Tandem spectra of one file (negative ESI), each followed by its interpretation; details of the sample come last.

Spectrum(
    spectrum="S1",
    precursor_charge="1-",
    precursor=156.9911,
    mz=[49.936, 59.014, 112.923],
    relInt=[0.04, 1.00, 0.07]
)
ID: Losses from the precursor: H3PO4 to 59.014. It comes off at 9.3 min. CE 77.

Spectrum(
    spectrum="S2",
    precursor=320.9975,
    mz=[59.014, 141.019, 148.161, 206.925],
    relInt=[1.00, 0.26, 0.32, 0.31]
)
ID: Reads as salt cluster ion (C8H12O8Na2K-). A better scan would help confirm this. It comes off at 9.4 min. CE 77.

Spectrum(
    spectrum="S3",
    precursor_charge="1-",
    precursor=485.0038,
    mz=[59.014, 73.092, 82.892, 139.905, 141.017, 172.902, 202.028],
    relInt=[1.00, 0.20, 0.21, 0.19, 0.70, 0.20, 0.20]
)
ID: Reads as salt cluster ion (C10H18O14PNa4-). It comes off at 9.4 min. CE 77.

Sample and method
Sample origin: Escherichia coli
MS platform: Thermo Orbitrap Exploris 240
Preparation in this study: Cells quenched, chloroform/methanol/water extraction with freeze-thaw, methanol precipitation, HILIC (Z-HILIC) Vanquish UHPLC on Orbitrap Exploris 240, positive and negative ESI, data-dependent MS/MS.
Material: bacterial cell pellet
Strain: clinical isolate
Time: 2 h
Treatment: untreated growth control
Dataset: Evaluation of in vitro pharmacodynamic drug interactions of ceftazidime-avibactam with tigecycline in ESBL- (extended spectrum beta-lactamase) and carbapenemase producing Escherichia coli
